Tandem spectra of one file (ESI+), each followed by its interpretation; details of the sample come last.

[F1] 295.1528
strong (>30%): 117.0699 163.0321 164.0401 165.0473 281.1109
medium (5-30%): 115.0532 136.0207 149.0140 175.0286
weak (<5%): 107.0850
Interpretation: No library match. Formula: undetermined. Fragments with one fitting formula: 117.0699 C9H9+, 115.0532 C9H7+. RT 240 s.

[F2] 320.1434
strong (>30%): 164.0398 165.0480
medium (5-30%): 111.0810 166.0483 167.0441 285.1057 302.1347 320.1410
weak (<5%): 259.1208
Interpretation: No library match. Ranked ion formulas (unconfirmed): C16H22N3O2S+ (60% of fragment height). Neutral losses: H2O + NH3 to 285.1057. RT 204 s.

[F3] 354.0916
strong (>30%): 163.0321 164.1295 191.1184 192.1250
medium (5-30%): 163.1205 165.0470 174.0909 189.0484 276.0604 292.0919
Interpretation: Tentative composition C18H16N3O3S+. This scan alone may not settle the call. RT 271 s.

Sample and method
Organism: Ceratotherium simum simum
Instrument: maXis
Study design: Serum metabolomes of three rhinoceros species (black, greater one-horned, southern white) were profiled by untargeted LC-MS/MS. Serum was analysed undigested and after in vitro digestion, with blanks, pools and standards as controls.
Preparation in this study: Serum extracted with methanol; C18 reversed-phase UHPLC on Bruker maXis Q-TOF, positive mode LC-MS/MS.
Extract: methanol
Treatment: digested
Material: serum
Dataset: SD Zoo - Rhino serum - 2020
